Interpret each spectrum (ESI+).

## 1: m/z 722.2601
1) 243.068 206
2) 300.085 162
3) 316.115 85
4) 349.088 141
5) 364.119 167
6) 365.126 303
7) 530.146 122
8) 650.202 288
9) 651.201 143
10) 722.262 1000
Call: Ranked ion formulas (unconfirmed): C41H40NO11+ (96% of fragment height). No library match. Elutes at 360 s.

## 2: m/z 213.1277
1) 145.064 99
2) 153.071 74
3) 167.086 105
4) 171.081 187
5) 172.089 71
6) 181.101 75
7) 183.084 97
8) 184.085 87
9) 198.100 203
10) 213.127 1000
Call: Ion formula C15H17O+; adduct and structure open. Elutes at 361 s.

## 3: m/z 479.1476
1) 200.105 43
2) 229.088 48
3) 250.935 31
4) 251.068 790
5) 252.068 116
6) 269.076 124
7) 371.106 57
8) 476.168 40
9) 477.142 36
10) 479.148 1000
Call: Ion formula C28H24NaO6+; adduct and structure open. This scan alone may not settle the call. Elutes at 361 s.
Peak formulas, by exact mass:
  m/z 229.088 C14H13O3+
  m/z 251.068 C14H12NaO3+
  m/z 269.076 C14H14NaO4+
  m/z 479.148 C28H24NaO6+ precursor

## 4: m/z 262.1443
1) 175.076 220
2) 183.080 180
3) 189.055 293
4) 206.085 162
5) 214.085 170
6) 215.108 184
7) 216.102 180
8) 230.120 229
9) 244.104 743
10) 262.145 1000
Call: Best ion formula, uncertain: C15H20NO3+. Elutes at 362 s.

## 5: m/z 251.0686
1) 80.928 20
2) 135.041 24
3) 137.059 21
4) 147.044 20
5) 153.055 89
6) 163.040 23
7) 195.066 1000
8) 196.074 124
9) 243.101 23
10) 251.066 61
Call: Best ion formula, uncertain: C14H12NaO3+. This ion alone may not settle the call. Some main peaks are unassigned, so the spectrum may be mixed. Elutes at 362 s.

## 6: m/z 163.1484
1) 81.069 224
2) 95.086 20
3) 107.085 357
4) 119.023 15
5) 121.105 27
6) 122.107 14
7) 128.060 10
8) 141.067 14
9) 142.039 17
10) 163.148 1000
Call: Ion formula C12H19+; adduct and structure open. This scan alone may not settle the call. Elutes at 369 s.
Peak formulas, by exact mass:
  m/z 81.069 C6H9+ (loss of C6H10)
  m/z 95.086 C7H11+ (loss of C5H8)
  m/z 107.085 C8H11+ (loss of C4H8)
  m/z 163.148 C12H19+ precursor

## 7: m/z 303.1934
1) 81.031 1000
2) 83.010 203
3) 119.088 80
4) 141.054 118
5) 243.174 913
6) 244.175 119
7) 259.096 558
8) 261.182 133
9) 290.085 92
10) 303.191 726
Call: Likely formula C17H28O3 ([M+Na]+, ion C17H28NaO3+). Elutes at 370 s.
Peak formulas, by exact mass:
  m/z 81.031 C3H6NaO+
  m/z 83.010 C2H4NaO2+
  m/z 243.174 C17H23O+ (loss of H5NaO2)
  m/z 261.182 C15H26NaO2+ (loss of C2H2O)
  m/z 303.191 C17H28NaO3+ precursor

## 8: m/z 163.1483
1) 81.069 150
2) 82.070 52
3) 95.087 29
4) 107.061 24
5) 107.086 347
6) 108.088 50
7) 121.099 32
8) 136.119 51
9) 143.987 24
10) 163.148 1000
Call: Ion formula C12H19+; adduct and structure open. This scan alone may not settle the call. Elutes at 371 s.
Peak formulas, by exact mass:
  m/z 81.069 C6H9+ (loss of C6H10)
  m/z 95.087 C7H11+ (loss of C5H8)
  m/z 107.086 C8H11+ (loss of C4H8)
  m/z 163.148 C12H19+ precursor

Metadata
Organism or sample type: Citrus sinensis
Mass spectrometer: maXis 4G
Preparation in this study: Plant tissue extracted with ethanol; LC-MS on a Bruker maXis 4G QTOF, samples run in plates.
Health: Survivor
Strain: Parson Brown
Hlb disease rating: 1
Material: Roots
Genotype: rootstock: Sour Orange
Study: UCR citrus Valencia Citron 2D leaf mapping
